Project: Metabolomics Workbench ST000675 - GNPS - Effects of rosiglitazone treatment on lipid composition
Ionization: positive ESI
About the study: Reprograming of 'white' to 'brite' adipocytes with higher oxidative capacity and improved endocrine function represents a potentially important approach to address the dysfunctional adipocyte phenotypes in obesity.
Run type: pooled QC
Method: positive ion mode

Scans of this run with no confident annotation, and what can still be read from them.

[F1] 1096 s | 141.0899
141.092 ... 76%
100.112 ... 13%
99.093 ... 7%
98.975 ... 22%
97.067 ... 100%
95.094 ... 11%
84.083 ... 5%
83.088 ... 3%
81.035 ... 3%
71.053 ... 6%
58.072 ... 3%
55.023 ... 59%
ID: Ion formula probably C8H13O2+. This scan alone may not settle the call.

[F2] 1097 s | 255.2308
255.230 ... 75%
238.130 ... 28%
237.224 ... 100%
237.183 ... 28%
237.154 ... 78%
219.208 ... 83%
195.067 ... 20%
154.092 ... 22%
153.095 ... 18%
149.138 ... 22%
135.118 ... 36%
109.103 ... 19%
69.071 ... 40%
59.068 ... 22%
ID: Likely formula C16H30O2 ([M+H]+, ion C16H31O2+).

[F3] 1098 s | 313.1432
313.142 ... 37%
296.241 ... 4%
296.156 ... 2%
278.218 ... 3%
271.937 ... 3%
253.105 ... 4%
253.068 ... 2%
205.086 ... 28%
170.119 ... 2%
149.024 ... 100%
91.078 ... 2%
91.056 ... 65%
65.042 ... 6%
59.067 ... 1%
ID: [M+H]+ of C19H20O4; probably Benzyl butyl phthalate, CCCCOC(=O)c1ccccc1C(=O)OCc1ccccc1 or a near isomer. Class: Benzene and substituted derivatives. Confidence 0.81.
Annotated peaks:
m/z 313.142 C19H21O4+ precursor
m/z 205.086 C12H13O3+
m/z 149.024 C8H5O3+
m/z 91.056 C7H7+
Chance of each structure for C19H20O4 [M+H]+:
Benzyl butyl phthalate, CCCCOC(=O)c1ccccc1C(=O)OCc1ccccc1: 0.45
something else: 0.55
